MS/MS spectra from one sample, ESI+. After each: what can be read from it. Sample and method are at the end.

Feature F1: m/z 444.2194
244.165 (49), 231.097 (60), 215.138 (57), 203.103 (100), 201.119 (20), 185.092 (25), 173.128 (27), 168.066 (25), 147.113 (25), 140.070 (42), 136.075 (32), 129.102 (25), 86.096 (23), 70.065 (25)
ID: Low-mass fragments fit 168.066 C8H10NO3+, 147.113 C6H15N2O2+, 140.070 C7H10NO2+, 86.096 C5H12N+, 70.065 C4H8N+. Commonly read as 86.096 (leucine or isoleucine immonium), 70.065 (proline immonium), though other structures fit. Retention time: 2.4 min.

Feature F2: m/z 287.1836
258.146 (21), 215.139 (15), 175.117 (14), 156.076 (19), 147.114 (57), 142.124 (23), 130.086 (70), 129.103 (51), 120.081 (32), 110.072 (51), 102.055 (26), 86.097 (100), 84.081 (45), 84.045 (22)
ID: Low-mass fragments fit 156.076 C6H10N3O2+, 129.103 C6H13N2O+, 120.081 C8H10N+, 86.097 C5H12N+, 84.081 C5H10N+. Commonly read as 120.081 (phenylalanine immonium), 86.097 (leucine or isoleucine immonium), 84.081 (lysine or pipecolate immonium), though other structures fit. Retention time: 2.5 min.

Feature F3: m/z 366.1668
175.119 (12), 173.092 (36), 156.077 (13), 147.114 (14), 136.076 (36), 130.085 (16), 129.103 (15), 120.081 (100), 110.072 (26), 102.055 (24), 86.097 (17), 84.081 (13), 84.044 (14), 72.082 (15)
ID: Tentatively Ala-Phe-Glu, CC(N)C(=O)NC(Cc1ccccc1)C(=O)NC(CCC(=O)O)C(=O)O or a related isomer (C17H23N3O6, [M+H]+). Retention time: 2.5 min.
Peak formulas, by exact mass: 72.082 C4H10N+; 84.044 C4H6NO+; 84.081 C5H10N+; 86.097 C5H12N+; 102.055 C4H8NO2+; 110.072 C5H8N3+; 120.081 C8H10N+; 129.103 C6H13N2O+; 136.076 C8H10NO+; 156.077 C6H10N3O2+; 173.092 C7H13N2O3+

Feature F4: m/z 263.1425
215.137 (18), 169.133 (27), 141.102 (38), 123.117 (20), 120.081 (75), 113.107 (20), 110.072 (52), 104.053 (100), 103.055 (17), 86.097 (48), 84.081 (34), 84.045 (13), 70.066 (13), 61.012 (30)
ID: Ion formula probably C11H23N2O3S+. Retention time: 2.5 min.
Possible structures for C11H22N2O3S [M+H]+ (probability): methionylisoleucine, CCC(C)C(NC(=O)C(N)CCSC)C(=O)O, p=0.40; not listed, p=0.60
Peak formulas, by exact mass: 70.066 C4H8N+; 84.045 C4H6NO+; 84.081 C5H10N+; 86.097 C5H12N+; 103.055 C8H7+; 104.053 C4H10NS+; 113.107 C6H13N2+; 120.081 C8H10N+; 123.117 C9H15+; 141.102 C7H13N2O+; 169.133 C9H17N2O+

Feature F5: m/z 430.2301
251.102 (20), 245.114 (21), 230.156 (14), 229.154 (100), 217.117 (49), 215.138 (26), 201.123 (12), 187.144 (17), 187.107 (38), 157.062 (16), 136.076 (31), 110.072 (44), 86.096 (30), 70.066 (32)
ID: Ion formula probably C18H32N5O7+. Retention time: 2.5 min.
Peak formulas, by exact mass: 70.066 C4H8N+; 86.096 C5H12N+; 110.072 C5H8N3+; 136.076 C8H10NO+; 187.107 C8H15N2O3+; 187.144 C9H19N2O2+; 201.123 C9H17N2O3+; 215.138 C10H19N2O3+; 217.117 C9H17N2O4+; 229.154 C11H21N2O3+; 245.114 C10H17N2O5+; 251.102 C12H15N2O4+

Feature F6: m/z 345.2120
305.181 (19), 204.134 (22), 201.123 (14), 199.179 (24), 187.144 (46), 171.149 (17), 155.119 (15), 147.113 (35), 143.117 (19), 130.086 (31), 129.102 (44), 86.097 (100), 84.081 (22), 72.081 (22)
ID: Ion C15H29N4O5+, likely [M+H]+ of C15H28N4O5; structure open. A better scan would help confirm this. Retention time: 2.5 min.
Possible structures for C15H28N4O5 [M+H]+ (probability): Asn-Leu-Val, CC(C)CC(NC(=O)C(N)CC(N)=O)C(=O)NC(C(=O)O)C(C)C, p=0.06; Asn-Ile-Val, CCC(C)C(NC(=O)C(N)CC(N)=O)C(=O)NC(C(=O)O)C(C)C, p=0.06; not listed, p=0.88
Peak formulas, by exact mass: 72.081 C4H10N+; 84.081 C5H10N+; 86.097 C5H12N+; 129.102 C6H13N2O+; 130.086 C6H12NO2+; 143.117 C7H15N2O+; 147.113 C6H15N2O2+; 171.149 C9H19N2O+; 187.144 C9H19N2O2+; 199.179 C11H23N2O+; 201.123 C9H17N2O3+; 204.134 C8H18N3O3+; 305.181 C12H25N4O5+

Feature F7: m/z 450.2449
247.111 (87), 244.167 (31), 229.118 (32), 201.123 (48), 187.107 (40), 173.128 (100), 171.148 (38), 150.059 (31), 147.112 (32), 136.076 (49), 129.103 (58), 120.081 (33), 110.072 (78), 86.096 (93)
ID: Low-mass fragments fit 136.076 C8H10NO+, 120.081 C8H10N+, 86.096 C5H12N+. Commonly read as 136.076 (tyrosine immonium), 120.081 (phenylalanine immonium), 86.096 (leucine or isoleucine immonium), though other structures fit. Retention time: 2.5 min.

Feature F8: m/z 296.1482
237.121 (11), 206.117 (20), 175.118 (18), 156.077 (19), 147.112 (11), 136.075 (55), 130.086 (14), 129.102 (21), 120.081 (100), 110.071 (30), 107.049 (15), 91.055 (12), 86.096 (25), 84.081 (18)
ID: Ion formula probably C15H22NO5+. Retention time: 2.5 min.
Peak formulas, by exact mass: 84.081 C5H10N+; 86.096 C5H12N+; 91.055 C7H7+; 107.049 C7H7O+; 120.081 C8H10N+; 130.086 C6H12NO2+; 136.075 C8H10NO+; 206.117 C12H16NO2+

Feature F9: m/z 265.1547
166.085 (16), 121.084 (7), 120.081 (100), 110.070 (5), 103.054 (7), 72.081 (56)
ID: Ion C14H21N2O3+, likely [M+H]+ of C14H20N2O3; structure open. Class: Carboxylic acids and derivatives. Retention time: 2.6 min.
Possible structures for C14H20N2O3 [M+H]+ (probability): Valylphenylalanine, CC(C)C(N)C(=O)NC(Cc1ccccc1)C(=O)O, p=0.10; not listed, p=0.90
Peak formulas, by exact mass: 72.081 C4H10N+; 103.054 C8H7+; 120.081 C8H10N+; 166.085 C9H12NO2+

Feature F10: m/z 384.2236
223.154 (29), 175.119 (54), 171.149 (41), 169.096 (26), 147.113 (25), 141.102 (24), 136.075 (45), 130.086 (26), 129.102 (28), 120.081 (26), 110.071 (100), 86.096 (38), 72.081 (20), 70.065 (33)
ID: Low-mass fragments fit 147.113 C6H15N2O2+, 130.086 C6H12NO2+, 129.102 C6H13N2O+, 120.081 C8H10N+, 86.096 C5H12N+, 72.081 C4H10N+, 70.065 C4H8N+. Commonly read as 120.081 (phenylalanine immonium), 86.096 (leucine or isoleucine immonium), 70.065 (proline immonium), though other structures fit. Candidate ion formulas, none certain: C17H30N5O5+, score 0.28. Retention time: 2.6 min.

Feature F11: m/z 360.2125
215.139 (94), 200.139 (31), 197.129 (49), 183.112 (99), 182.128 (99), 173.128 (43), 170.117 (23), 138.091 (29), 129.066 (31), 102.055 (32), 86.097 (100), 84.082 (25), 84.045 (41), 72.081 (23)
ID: Tentatively Glu-Val-Leu, CC(C)CC(NC(=O)C(NC(=O)C(N)CCC(=O)O)C(C)C)C(=O)O or a related isomer (C16H29N3O6, [M+H]+). Retention time: 2.6 min.
Possible structures for C16H29N3O6 [M+H]+ (probability): Glu-Val-Leu, CC(C)CC(NC(=O)C(NC(=O)C(N)CCC(=O)O)C(C)C)C(=O)O, p=0.11; Glu-Leu-Val, CC(C)CC(NC(=O)C(N)CCC(=O)O)C(=O)NC(C(=O)O)C(C)C, p=0.09; Glu-Val-Ile, CCC(C)C(NC(=O)C(NC(=O)C(N)CCC(=O)O)C(C)C)C(=O)O, p=0.04; Glu-Ile-Val, CCC(C)C(NC(=O)C(N)CCC(=O)O)C(=O)NC(C(=O)O)C(C)C, p=0.04; not listed, p=0.72
Peak formulas, by exact mass: 72.081 C4H10N+; 84.045 C4H6NO+; 86.097 C5H12N+; 102.055 C4H8NO2+; 129.066 C5H9N2O2+; 138.091 C8H12NO+; 170.117 C9H16NO2+; 173.128 C8H17N2O2+; 182.128 C9H16N3O+; 183.112 C9H15N2O2+; 197.129 C10H17N2O2+; 200.139 C9H18N3O2+; 215.139 C10H19N2O3+

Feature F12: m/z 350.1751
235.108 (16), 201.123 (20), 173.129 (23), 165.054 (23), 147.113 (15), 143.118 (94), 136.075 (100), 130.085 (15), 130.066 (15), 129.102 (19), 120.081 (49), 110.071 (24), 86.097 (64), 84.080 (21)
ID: Ion formula probably C14H28N3O5S+. Retention time: 2.7 min.
Peak formulas, by exact mass: 84.080 C5H10N+; 86.097 C5H12N+; 110.071 C5H8N3+; 120.081 C8H10N+; 129.102 C6H13N2O+; 136.075 C8H10NO+; 143.118 C7H15N2O+; 147.113 C6H15N2O2+; 173.129 C8H17N2O2+; 201.123 C9H17N2O3+; 235.108 C12H15N2O3+

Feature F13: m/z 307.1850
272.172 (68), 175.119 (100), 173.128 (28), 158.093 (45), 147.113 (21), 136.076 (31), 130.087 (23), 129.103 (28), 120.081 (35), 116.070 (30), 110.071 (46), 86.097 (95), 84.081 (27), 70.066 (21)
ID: Low-mass fragments fit 173.128 C8H17N2O2+, 136.076 C8H10NO+, 120.081 C8H10N+, 116.070 C5H10NO2+, 86.097 C5H12N+, 84.081 C5H10N+. Commonly read as 136.076 (tyrosine immonium), 120.081 (phenylalanine immonium), 86.097 (leucine or isoleucine immonium), though other structures fit. Retention time: 2.7 min.

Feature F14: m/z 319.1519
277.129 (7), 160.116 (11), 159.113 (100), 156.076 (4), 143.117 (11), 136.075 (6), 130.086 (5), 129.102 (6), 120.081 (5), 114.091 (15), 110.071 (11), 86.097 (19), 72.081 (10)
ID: Ion formula probably C14H19N6O3+. A better scan would help confirm this. Retention time: 2.7 min.
Peak formulas, by exact mass: 72.081 C4H10N+; 86.097 C5H12N+; 110.071 C5H8N3+; 114.091 C6H12NO+; 120.081 C8H10N+; 129.102 C6H13N2O+; 130.086 C6H12NO2+; 136.075 C8H10NO+; 143.117 C7H15N2O+; 156.076 C6H10N3O2+; 159.113 C7H15N2O2+; 277.129 C13H17N4O3+

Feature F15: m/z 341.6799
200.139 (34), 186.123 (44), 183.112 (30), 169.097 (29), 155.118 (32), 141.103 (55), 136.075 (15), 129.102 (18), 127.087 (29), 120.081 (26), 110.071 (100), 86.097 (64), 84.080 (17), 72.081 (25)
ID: Low-mass fragments fit 141.103 C7H13N2O+, 129.102 C6H13N2O+, 127.087 C6H11N2O+, 120.081 C8H10N+, 86.097 C5H12N+, 84.080 C5H10N+, 72.081 C4H10N+. Commonly read as 120.081 (phenylalanine immonium), 86.097 (leucine or isoleucine immonium), 84.080 (lysine or pipecolate immonium), though other structures fit. Retention time: 2.7 min.

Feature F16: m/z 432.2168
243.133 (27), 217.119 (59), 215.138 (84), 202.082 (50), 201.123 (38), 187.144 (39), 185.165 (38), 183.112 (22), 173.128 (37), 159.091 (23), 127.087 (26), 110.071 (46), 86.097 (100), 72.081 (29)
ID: Low-mass fragments fit 173.128 C8H17N2O2+, 159.091 C10H11N2+, 127.087 C6H11N2O+, 110.071 C5H8N3+, 86.097 C5H12N+, 72.081 C4H10N+. Commonly read as 159.091 (tryptophan immonium), 110.071 (histidine immonium), though other structures fit. Candidate ion formulas, none certain: C19H34N3O6S+, score 0.11. Retention time: 2.7 min.

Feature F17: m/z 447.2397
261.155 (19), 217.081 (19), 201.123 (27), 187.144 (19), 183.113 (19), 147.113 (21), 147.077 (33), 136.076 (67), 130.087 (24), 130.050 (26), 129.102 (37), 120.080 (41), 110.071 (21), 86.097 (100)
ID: Low-mass fragments fit 147.113 C6H15N2O2+, 147.077 C5H11N2O3+, 136.076 C8H10NO+, 130.087 C6H12NO2+, 130.050 C5H8NO3+, 129.102 C6H13N2O+, 120.080 C8H10N+, 110.071 C5H8N3+, 86.097 C5H12N+. Commonly read as 136.076 (tyrosine immonium), 120.080 (phenylalanine immonium), 110.071 (histidine immonium), though other structures fit. Retention time: 2.8 min.

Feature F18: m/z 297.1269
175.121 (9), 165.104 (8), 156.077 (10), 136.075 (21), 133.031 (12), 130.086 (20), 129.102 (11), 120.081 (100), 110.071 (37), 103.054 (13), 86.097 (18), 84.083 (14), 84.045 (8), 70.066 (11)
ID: Tentatively H-Phe-Met-OH, CSCCC(NC(=O)C(N)Cc1ccccc1)C(=O)O or a related isomer (C14H20N2O3S, [M+H]+). Class: Carboxylic acids and derivatives. Retention time: 2.8 min.
Possible structures for C14H20N2O3S [M+H]+ (probability): H-Phe-Met-OH, CSCCC(NC(=O)C(N)Cc1ccccc1)C(=O)O, p=0.66; not listed, p=0.34
Peak formulas, by exact mass: 86.097 C5H12N+; 103.054 C8H7+; 120.081 C8H10N+; 129.102 C6H13N2O+; 130.086 C6H12NO2+; 133.031 C5H9O2S+; 136.075 C8H10NO+

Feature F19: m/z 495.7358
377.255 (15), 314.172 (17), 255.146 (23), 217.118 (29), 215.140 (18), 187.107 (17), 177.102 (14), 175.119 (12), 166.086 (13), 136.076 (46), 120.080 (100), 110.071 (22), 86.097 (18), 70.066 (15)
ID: Low-mass fragments fit 136.076 C8H10NO+, 120.080 C8H10N+, 110.071 C5H8N3+, 86.097 C5H12N+, 70.066 C4H8N+. Commonly read as 136.076 (tyrosine immonium), 120.080 (phenylalanine immonium), 110.071 (histidine immonium), though other structures fit. Retention time: 2.8 min.

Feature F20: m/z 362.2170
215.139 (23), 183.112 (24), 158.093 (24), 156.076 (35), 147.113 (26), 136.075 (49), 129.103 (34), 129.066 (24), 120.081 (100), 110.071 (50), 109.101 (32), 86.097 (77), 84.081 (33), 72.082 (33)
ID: Probably CAR 10:1;O3, C17H31NO7, as [M+H]+. A better scan would help confirm this. Retention time: 2.8 min.
Peak formulas, by exact mass: 84.081 C5H10N+; 86.097 C5H12N+; 109.101 C8H13+; 120.081 C8H10N+; 136.075 C8H10NO+

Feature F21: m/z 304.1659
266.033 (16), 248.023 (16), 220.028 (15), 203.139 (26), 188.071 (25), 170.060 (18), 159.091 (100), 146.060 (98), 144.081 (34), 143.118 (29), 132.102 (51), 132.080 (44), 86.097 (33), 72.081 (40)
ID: Tentatively Val-trp, CC(C)C(N)C(=O)NC(Cc1c[nH]c2ccccc12)C(=O)O or a related isomer (C16H21N3O3, [M+H]+). Retention time: 2.9 min.
Possible structures for C16H21N3O3 [M+H]+ (probability): Val-trp, CC(C)C(N)C(=O)NC(Cc1c[nH]c2ccccc12)C(=O)O, p=0.58; not listed, p=0.42
Peak formulas, by exact mass: 72.081 C4H10N+; 86.097 C5H12N+; 132.080 C9H10N+; 132.102 C6H14NO2+; 143.118 C7H15N2O+; 144.081 C10H10N+; 146.060 C9H8NO+; 159.091 C10H11N2+; 170.060 C11H8NO+; 188.071 C11H10NO2+

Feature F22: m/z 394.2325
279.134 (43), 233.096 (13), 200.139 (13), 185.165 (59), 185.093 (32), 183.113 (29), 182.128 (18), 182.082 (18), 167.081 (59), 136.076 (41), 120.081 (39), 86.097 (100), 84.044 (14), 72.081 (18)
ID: Ion formula probably C20H32N3O5+. Retention time: 2.9 min.
Peak formulas, by exact mass: 72.081 C4H10N+; 84.044 C4H6NO+; 86.097 C5H12N+; 120.081 C8H10N+; 136.076 C8H10NO+; 167.081 C8H11N2O2+; 182.082 C9H12NO3+; 182.128 C9H16N3O+; 183.113 C9H15N2O2+; 185.165 C10H21N2O+; 200.139 C9H18N3O2+; 233.096 C17H13O+; 279.134 C14H19N2O4+

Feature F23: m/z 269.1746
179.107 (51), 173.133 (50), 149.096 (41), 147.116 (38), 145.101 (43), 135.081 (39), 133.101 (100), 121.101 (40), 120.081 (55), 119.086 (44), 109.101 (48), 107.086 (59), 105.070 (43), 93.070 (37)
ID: Low-mass fragments fit 149.096 C10H13O+, 147.116 C11H15+, 135.081 C9H11O+, 133.101 C10H13+, 121.101 C9H13+, 120.081 C8H10N+, 119.086 C9H11+, 109.101 C8H13+, 107.086 C8H11+, 105.070 C8H9+, 93.070 C7H9+. Commonly read as 120.081 (phenylalanine immonium), though other structures fit. Retention time: 2.9 min.

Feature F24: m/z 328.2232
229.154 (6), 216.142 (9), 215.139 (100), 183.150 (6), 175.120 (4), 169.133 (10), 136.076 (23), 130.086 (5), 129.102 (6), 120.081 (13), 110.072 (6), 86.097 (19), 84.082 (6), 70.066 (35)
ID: Tentatively Ile-Pro-Val, CCC(C)C(N)C(=O)N1CCCC1C(=O)NC(C(=O)O)C(C)C or a related isomer (C16H29N3O4, [M+H]+). Retention time: 3.0 min.
Possible structures for C16H29N3O4 [M+H]+ (probability): Leu-Pro-Val, CC(C)CC(N)C(=O)N1CCCC1C(=O)NC(C(=O)O)C(C)C, p=0.27; Ile-Pro-Val, CCC(C)C(N)C(=O)N1CCCC1C(=O)NC(C(=O)O)C(C)C, p=0.23; not listed, p=0.50
Peak formulas, by exact mass: 70.066 C4H8N+; 84.082 C5H10N+; 86.097 C5H12N+; 110.072 C5H8N3+; 120.081 C8H10N+; 129.102 C6H13N2O+; 130.086 C6H12NO2+; 136.076 C8H10NO+; 169.133 C9H17N2O+; 183.150 C10H19N2O+; 215.139 C10H19N2O3+; 229.154 C11H21N2O3+

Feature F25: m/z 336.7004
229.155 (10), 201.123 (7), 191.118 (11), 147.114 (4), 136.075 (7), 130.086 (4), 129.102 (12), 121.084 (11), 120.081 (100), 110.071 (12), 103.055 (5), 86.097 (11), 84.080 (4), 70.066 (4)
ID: Low-mass fragments fit 129.102 C6H13N2O+, 120.081 C8H10N+, 110.071 C5H8N3+, 86.097 C5H12N+. Commonly read as 120.081 (phenylalanine immonium), though other structures fit. Retention time: 3.0 min.

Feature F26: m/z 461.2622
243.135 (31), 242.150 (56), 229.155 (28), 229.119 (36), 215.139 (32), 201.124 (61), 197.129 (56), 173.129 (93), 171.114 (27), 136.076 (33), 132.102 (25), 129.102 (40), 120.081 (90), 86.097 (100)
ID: Low-mass fragments fit 136.076 C8H10NO+, 132.102 C6H14NO2+, 129.102 C6H13N2O+, 120.081 C8H10N+, 86.097 C5H12N+. Commonly read as 136.076 (tyrosine immonium), 120.081 (phenylalanine immonium), 86.097 (leucine or isoleucine immonium), though other structures fit. Retention time: 3.0 min.

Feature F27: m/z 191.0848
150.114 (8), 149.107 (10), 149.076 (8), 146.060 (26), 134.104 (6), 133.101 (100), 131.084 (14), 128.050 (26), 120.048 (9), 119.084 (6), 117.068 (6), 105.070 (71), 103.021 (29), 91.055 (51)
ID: Ion formula probably C7H15N2O2S+. The call may need more than this one scan. Some main peaks are unassigned, so the spectrum may be mixed. Retention time: 3.0 min.

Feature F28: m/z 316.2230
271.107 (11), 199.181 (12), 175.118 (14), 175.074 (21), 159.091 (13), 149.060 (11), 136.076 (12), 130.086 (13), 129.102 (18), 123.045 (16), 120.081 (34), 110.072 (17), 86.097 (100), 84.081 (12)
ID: Ion formula probably C15H30N3O4+. A better scan would help confirm this. Retention time: 3.0 min.
Peak formulas, by exact mass: 84.081 C5H10N+; 86.097 C5H12N+; 110.072 C5H8N3+; 120.081 C8H10N+; 123.045 C7H7O2+; 129.102 C6H13N2O+; 130.086 C6H12NO2+; 136.076 C8H10NO+; 149.060 C9H9O2+; 159.091 C10H11N2+; 199.181 C11H23N2O+

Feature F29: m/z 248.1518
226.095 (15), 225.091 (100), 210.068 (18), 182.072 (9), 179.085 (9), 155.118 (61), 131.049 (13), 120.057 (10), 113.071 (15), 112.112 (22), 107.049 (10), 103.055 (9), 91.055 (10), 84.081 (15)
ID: Low-mass fragments fit 155.118 C8H15N2O+, 113.071 C5H9N2O+, 112.112 C7H14N+, 84.081 C5H10N+. Retention time: 3.0 min.

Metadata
Species: Mus musculus
MS platform: maXis
Preparation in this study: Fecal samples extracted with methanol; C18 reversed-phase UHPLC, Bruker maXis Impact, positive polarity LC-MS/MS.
Material: feces
Extract: methanol
Method: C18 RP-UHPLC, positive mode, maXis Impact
Project: SEED Mouse Fecal
Tags: mouse, fecal, SEED
Repository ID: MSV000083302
